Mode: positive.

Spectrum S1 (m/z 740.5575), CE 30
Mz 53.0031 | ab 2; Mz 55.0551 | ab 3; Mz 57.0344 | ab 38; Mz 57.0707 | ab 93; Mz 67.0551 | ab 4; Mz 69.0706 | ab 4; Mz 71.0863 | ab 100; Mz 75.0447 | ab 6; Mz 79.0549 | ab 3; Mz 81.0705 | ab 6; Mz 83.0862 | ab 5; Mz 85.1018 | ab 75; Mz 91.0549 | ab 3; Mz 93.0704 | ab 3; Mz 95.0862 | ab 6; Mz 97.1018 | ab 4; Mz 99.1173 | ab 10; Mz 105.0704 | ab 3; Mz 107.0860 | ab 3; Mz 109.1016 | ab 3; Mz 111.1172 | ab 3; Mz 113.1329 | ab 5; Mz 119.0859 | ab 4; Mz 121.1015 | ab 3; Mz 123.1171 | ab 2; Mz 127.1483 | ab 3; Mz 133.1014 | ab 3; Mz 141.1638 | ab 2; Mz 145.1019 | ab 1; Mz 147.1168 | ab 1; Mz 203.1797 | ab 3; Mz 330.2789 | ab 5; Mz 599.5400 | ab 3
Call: Tentative composition C42H79NO7P+. Elutes at 20.3 min.
Assigned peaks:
  57.0344 = C3H5O+
  57.0707 = C4H9+
  71.0863 = C5H11+
  75.0447 = C3H7O2+
  81.0705 = C6H9+
  83.0862 = C6H11+
  85.1018 = C6H13+
  95.0862 = C7H11+
  97.1018 = C7H13+
  99.1173 = C7H15+
  113.1329 = C8H17+
  330.2789 = C22H36NO+

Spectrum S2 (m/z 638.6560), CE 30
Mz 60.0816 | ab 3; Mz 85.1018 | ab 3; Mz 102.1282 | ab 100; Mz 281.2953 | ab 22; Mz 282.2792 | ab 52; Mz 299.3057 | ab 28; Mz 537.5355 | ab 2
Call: Ranked ion formulas (unconfirmed): C40H84N3O2+ (100% of fragment height). Small ions: 102.1282 C6H16N+. Elutes at 20.3 min.

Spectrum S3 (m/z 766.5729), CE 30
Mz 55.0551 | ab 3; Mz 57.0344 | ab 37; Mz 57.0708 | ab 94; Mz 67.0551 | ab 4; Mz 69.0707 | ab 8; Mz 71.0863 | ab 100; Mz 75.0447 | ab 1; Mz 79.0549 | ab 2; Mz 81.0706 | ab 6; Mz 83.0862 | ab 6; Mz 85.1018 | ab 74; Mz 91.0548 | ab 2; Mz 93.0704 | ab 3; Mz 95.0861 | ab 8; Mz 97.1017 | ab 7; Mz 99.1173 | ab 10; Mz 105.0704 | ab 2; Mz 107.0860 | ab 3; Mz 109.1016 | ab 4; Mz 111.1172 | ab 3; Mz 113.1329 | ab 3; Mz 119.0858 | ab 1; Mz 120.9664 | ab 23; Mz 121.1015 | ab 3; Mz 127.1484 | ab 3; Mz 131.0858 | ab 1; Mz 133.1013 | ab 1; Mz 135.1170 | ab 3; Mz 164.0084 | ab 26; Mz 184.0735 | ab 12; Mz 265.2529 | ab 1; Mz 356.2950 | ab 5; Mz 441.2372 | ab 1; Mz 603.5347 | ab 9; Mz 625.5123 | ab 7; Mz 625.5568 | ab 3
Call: Small ions: 99.1173 C7H15+, 97.1017 C7H13+, 95.0861 C7H11+, 85.1018 C6H13+, 83.0862 C6H11+, 81.0706 C6H9+, 71.0863 C5H11+, 69.0707 C5H9+. Elutes at 20.4 min.

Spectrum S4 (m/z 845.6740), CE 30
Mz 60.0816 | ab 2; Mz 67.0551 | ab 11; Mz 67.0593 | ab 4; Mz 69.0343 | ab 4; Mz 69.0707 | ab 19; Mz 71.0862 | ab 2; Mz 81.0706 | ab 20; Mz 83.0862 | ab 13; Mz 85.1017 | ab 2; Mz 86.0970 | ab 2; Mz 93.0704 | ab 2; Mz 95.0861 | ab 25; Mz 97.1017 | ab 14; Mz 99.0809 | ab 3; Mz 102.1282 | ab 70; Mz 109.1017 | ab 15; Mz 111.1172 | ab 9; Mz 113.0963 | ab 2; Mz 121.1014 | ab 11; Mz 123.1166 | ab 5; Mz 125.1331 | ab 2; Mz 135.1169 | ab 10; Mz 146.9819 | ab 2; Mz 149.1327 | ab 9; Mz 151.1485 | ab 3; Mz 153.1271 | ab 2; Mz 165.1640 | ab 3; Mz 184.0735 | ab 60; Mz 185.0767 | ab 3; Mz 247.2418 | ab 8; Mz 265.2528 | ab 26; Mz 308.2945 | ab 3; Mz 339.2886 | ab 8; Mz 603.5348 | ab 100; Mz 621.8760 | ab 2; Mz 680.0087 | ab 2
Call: Probably PE 42:2, C47H90NO8P, as [M+NH4]+. Elutes at 20.4 min.
Assigned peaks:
  67.0551 = C5H7+
  69.0707 = C5H9+
  81.0706 = C6H9+
  83.0862 = C6H11+
  95.0861 = C7H11+
  97.1017 = C7H13+
  102.1282 = C6H16N+
  109.1017 = C8H13+
  111.1172 = C8H15+
  121.1014 = C9H13+
  123.1166 = C9H15+
  135.1169 = C10H15+
  149.1327 = C11H17+
  184.0735 = C5H15NO4P+
  247.2418 = C18H31+
  265.2528 = C18H33O+
  339.2886 = C21H39O3+
  603.5348 = C39H71O4+

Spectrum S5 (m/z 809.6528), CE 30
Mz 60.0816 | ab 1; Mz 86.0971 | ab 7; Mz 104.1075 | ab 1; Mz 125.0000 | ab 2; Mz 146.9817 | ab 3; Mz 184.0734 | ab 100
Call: Likely formula C47H89N2O6P ([M+H]+, ion C47H90N2O6P+). This scan alone may not settle the call. Elutes at 20.5 min.
Assigned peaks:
  86.0971 = C5H12N+
  184.0734 = C5H15NO4P+

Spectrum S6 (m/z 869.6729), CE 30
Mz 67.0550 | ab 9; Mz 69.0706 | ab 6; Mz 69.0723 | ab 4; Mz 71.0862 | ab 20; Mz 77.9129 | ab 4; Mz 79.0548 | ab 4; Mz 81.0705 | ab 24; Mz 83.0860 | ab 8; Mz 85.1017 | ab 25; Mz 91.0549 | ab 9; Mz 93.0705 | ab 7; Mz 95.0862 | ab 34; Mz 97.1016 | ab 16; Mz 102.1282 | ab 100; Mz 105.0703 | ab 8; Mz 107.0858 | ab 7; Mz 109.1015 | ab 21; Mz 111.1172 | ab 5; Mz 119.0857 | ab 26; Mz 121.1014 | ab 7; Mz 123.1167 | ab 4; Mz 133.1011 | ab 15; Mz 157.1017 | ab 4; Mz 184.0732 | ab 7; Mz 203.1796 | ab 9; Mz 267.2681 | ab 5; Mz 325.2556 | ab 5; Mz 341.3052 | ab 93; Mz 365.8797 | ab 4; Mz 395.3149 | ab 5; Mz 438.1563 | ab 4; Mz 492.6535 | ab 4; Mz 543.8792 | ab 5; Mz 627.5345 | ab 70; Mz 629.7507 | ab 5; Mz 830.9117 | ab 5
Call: Tentatively the lipid PE 44:4 (C49H90NO8P, [M+NH4]+). Elutes at 20.6 min.
Assigned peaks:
  67.0550 = C5H7+
  69.0706 = C5H9+
  71.0862 = C5H11+
  79.0548 = C6H7+
  81.0705 = C6H9+
  83.0860 = C6H11+
  85.1017 = C6H13+
  91.0549 = C7H7+
  93.0705 = C7H9+
  95.0862 = C7H11+
  97.1016 = C7H13+
  102.1282 = C6H16N+
  105.0703 = C8H9+
  107.0858 = C8H11+
  109.1015 = C8H13+
  111.1172 = C8H15+
  119.0857 = C9H11+
  121.1014 = C9H13+
  123.1167 = C9H15+
  133.1011 = C10H13+
  157.1017 = C12H13+
  184.0732 = C5H15NO4P+
  203.1796 = C15H23+
  267.2681 = C18H35O+
  341.3052 = C21H41O3+
  395.3149 = C24H43O4+
  627.5345 = C41H71O4+

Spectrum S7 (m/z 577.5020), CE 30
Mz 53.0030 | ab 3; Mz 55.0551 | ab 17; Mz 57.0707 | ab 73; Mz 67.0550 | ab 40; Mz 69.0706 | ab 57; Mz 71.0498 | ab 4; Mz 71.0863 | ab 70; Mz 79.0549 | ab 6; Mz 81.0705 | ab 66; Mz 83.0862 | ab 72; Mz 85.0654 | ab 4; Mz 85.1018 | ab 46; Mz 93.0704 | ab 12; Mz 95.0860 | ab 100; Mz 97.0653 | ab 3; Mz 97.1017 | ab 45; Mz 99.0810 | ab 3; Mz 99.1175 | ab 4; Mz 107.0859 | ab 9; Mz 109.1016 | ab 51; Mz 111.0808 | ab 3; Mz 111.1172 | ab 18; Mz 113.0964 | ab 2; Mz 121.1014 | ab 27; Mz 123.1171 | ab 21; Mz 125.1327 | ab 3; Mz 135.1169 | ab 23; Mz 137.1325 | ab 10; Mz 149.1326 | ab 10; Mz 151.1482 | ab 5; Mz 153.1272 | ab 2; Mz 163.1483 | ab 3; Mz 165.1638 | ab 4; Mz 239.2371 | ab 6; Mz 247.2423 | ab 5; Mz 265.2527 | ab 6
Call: Small ions: 151.1482 C11H19+, 149.1326 C11H17+, 137.1325 C10H17+, 135.1169 C10H15+, 123.1171 C9H15+, 121.1014 C9H13+, 111.1172 C8H15+, 109.1016 C8H13+, 107.0859 C8H11+, 97.1017 C7H13+, 95.0860 C7H11+, 93.0704 C7H9+, 85.1018 C6H13+, 83.0862 C6H11+, 81.0705 C6H9+, 79.0549 C6H7+, 71.0863 C5H11+, 69.0706 C5H9+, 67.0550 C5H7+. The spectrum may be mixed. Elutes at 20.6 min.

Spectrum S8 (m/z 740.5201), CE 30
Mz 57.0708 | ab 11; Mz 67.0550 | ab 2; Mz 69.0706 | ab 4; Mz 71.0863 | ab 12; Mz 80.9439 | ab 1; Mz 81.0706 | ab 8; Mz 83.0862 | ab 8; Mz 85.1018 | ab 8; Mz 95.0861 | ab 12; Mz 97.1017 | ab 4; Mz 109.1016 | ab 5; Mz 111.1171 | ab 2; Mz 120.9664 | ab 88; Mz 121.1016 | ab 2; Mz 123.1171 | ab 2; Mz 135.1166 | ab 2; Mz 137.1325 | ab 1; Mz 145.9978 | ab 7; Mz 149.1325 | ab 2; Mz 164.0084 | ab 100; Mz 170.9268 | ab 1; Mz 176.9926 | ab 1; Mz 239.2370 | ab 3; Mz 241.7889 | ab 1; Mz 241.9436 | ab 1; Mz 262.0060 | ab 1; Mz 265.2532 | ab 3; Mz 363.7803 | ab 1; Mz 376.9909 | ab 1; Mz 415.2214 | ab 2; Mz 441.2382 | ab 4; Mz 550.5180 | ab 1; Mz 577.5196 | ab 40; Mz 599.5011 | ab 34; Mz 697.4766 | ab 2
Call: Likely formula C39H76NO8P ([M+Na]+, ion C39H76NNaO8P+). Likely class: Glycerophospholipids. Elutes at 20.6 min.
Assigned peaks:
  57.0708 = C4H9+
  69.0706 = C5H9+
  71.0863 = C5H11+
  81.0706 = C6H9+
  83.0862 = C6H11+
  85.1018 = C6H13+
  95.0861 = C7H11+
  97.1017 = C7H13+
  109.1016 = C8H13+
  145.9978 = C2H6NNaO3P+
  164.0084 = C2H8NNaO4P+
  441.2382 = C21H39NaO6P+
  599.5011 = C37H68NaO4+ (loss of C2H8NO4P)

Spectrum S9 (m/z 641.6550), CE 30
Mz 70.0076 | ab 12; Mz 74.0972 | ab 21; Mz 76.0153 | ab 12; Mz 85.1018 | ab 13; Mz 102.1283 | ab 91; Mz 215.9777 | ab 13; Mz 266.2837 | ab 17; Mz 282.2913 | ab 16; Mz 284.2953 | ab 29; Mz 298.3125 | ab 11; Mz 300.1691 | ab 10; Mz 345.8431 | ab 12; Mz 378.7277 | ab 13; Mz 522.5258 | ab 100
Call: Ranked ion formulas (unconfirmed): C40H85N2O3+ (53% of fragment height). Small ions: 102.1283 C6H16N+, 85.1018 C6H13+, 74.0972 C4H12N+. Elutes at 20.6 min.

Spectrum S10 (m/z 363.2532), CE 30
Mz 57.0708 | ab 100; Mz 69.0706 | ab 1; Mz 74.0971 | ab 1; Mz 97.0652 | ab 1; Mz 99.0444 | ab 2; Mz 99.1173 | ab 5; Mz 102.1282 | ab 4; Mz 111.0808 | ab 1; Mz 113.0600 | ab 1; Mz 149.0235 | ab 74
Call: Tentatively Diheptyl phthalate, CCCCCCCOC(=O)c1ccccc1C(=O)OCCCCCCC or a related isomer (C22H34O4, [M+H]+). Likely class: Benzene and substituted derivatives. Elutes at 20.7 min.
Assigned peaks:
  57.0708 = C4H9+
  99.1173 = C7H15+
  149.0235 = C8H5O3+
Ranked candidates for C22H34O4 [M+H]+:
  30% Diisoheptyl phthalate, CC(C)CCCCOC(=O)c1ccccc1C(=O)OCCCCC(C)C
  13% Diheptyl phthalate, CCCCCCCOC(=O)c1ccccc1C(=O)OCCCCCCC
  8% bis(4,4-dimethylpentyl) benzene-1,2-dicarboxylate, CC(C)(C)CCCOC(=O)c1ccccc1C(=O)OCCCC(C)(C)C
  5% bis(2-ethylpentyl) benzene-1,2-dicarboxylate, CCCC(CC)COC(=O)c1ccccc1C(=O)OCC(CC)CCC
  5% bis(4-methylhexyl) benzene-1,2-dicarboxylate, CCC(C)CCCOC(=O)c1ccccc1C(=O)OCCCC(C)CC
  39% none of these

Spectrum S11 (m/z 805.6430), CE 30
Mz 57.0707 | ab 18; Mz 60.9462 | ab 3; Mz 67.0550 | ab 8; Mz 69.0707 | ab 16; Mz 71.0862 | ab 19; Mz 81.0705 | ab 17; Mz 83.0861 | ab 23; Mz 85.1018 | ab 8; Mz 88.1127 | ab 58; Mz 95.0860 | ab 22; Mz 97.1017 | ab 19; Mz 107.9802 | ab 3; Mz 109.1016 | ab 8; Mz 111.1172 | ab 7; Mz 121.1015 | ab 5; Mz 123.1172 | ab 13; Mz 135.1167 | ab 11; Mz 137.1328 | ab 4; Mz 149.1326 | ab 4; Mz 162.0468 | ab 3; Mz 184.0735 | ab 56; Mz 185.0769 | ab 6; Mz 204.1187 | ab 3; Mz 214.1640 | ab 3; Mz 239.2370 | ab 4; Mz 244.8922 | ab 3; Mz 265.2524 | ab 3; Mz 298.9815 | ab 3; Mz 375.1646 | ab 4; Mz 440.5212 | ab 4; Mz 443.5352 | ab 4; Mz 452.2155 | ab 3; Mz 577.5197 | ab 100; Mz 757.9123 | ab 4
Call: Probably PE 39:1, C44H86NO8P, as [M+NH4]+. Elutes at 20.7 min.
Assigned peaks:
  57.0707 = C4H9+
  67.0550 = C5H7+
  69.0707 = C5H9+
  71.0862 = C5H11+
  81.0705 = C6H9+
  83.0861 = C6H11+
  85.1018 = C6H13+
  88.1127 = C5H14N+
  95.0860 = C7H11+
  97.1017 = C7H13+
  109.1016 = C8H13+
  111.1172 = C8H15+
  121.1015 = C9H13+
  123.1172 = C9H15+
  135.1167 = C10H15+
  184.0735 = C5H15NO4P+
  239.2370 = C16H31O+
  577.5197 = C37H69O4+

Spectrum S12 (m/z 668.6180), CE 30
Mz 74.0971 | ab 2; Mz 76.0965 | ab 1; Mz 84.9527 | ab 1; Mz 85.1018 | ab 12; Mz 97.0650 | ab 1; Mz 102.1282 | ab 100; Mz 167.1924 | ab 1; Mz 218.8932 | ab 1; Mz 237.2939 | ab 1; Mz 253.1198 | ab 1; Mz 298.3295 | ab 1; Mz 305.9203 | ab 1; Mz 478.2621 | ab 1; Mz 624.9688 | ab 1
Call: Tentative composition C41H82NO5+. Elutes at 20.8 min.
Assigned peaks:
  85.1018 = C6H13+

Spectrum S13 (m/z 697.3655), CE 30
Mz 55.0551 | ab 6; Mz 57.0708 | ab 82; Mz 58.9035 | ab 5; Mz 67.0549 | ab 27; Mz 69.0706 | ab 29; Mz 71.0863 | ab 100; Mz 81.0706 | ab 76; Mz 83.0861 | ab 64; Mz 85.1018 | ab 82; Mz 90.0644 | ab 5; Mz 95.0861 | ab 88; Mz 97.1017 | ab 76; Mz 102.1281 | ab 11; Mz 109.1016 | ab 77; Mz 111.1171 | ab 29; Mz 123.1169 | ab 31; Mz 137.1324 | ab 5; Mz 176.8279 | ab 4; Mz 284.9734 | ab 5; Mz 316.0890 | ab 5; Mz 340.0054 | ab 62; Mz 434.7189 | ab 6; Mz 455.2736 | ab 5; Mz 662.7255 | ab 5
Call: Small ions: 137.1324 C10H17+, 123.1169 C9H15+, 111.1171 C8H15+, 109.1016 C8H13+, 102.1281 C6H16N+, 97.1017 C7H13+, 95.0861 C7H11+, 85.1018 C6H13+, 83.0861 C6H11+, 81.0706 C6H9+, 71.0863 C5H11+, 69.0706 C5H9+, 67.0549 C5H7+. Elutes at 20.8 min.

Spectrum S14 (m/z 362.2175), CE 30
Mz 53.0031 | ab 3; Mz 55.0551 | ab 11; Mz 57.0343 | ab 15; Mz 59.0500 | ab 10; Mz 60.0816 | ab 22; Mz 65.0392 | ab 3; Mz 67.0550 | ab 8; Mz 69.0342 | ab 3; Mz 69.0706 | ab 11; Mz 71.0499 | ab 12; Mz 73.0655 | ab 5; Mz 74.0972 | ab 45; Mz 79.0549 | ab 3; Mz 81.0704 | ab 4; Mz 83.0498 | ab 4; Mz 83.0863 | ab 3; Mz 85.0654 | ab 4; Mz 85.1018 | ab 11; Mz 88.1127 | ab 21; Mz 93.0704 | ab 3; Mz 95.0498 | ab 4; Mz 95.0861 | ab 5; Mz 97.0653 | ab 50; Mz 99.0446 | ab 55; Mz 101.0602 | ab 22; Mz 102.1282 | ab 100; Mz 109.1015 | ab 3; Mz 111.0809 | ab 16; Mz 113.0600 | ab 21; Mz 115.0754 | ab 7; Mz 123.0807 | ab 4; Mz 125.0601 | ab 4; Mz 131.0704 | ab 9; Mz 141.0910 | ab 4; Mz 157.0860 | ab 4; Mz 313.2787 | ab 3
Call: Tentative composition C17H32NO7+. Elutes at 20.8 min.
Assigned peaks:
  55.0551 = C4H7+
  57.0343 = C3H5O+
  59.0500 = C3H7O+
  67.0550 = C5H7+
  69.0706 = C5H9+
  71.0499 = C4H7O+
  73.0655 = C4H9O+
  83.0498 = C5H7O+
  85.1018 = C6H13+
  95.0861 = C7H11+
  97.0653 = C6H9O+
  99.0446 = C5H7O2+
  101.0602 = C5H9O2+
  111.0809 = C7H11O+
  113.0600 = C6H9O2+
  115.0754 = C6H11O2+
  123.0807 = C8H11O+
  131.0704 = C6H11O3+

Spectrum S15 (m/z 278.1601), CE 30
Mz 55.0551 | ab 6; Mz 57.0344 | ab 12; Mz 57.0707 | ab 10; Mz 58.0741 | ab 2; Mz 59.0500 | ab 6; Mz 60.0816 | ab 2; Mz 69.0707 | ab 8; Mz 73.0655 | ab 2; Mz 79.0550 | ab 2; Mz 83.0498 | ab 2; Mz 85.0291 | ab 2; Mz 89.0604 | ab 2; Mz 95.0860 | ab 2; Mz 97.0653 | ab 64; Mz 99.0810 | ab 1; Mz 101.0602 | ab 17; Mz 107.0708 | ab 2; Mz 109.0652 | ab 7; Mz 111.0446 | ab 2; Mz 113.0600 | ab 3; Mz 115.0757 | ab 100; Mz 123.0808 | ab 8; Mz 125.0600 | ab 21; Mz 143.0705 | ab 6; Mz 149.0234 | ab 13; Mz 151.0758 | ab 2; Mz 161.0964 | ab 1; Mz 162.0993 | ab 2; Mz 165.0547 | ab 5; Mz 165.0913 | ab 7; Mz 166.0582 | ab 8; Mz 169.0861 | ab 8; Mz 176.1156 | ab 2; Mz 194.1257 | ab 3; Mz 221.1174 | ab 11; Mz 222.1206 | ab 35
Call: Likely formula C12H20O6 ([M+NH4]+, ion C12H24NO6+). Elutes at 20.8 min.
Assigned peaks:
  55.0551 = C4H7+
  57.0344 = C3H5O+
  57.0707 = C4H9+
  59.0500 = C3H7O+
  69.0707 = C5H9+
  97.0653 = C6H9O+ (loss of C6H15NO5)
  101.0602 = C5H9O2+ (loss of C7H15NO4)
  109.0652 = C7H9O+ (loss of C5H15NO5)
  115.0757 = C6H11O2+ (loss of C6H13NO4)
  123.0808 = C8H11O+ (loss of C4H13NO5)
  125.0600 = C7H9O2+ (loss of C5H15NO4)
  143.0705 = C7H11O3+ (loss of C5H13NO3)
  149.0234 = C8H5O3+ (loss of C4H19NO3)
  165.0547 = C9H9O3+ (loss of C3H15NO3)
  165.0913 = C10H13O2+ (loss of C2H11NO4)
  169.0861 = C9H13O3+ (loss of C3H11NO3)

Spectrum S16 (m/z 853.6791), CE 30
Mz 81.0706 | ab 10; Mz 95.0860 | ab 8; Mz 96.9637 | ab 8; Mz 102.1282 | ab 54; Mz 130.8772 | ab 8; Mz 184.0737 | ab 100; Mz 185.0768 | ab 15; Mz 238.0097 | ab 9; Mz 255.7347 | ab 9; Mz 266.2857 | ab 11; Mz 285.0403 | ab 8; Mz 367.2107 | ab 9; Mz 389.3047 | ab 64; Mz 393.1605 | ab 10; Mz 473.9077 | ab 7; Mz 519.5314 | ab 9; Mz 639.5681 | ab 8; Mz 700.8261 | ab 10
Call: Tentative composition C49H94N2O7P+. Elutes at 20.8 min.
Assigned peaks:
  81.0706 = C6H9+
  95.0860 = C7H11+
  102.1282 = C6H16N+
  184.0737 = C5H15NO4P+
  266.2857 = C18H36N+
  389.3047 = C25H41O3+

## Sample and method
Organism: Homo sapiens
Acquired on: Thermo Q Exactive Orbitrap
Material: pancreatic cancer cells
Extract: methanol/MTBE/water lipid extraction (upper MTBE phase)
Strain: MiaPaCa-2
Run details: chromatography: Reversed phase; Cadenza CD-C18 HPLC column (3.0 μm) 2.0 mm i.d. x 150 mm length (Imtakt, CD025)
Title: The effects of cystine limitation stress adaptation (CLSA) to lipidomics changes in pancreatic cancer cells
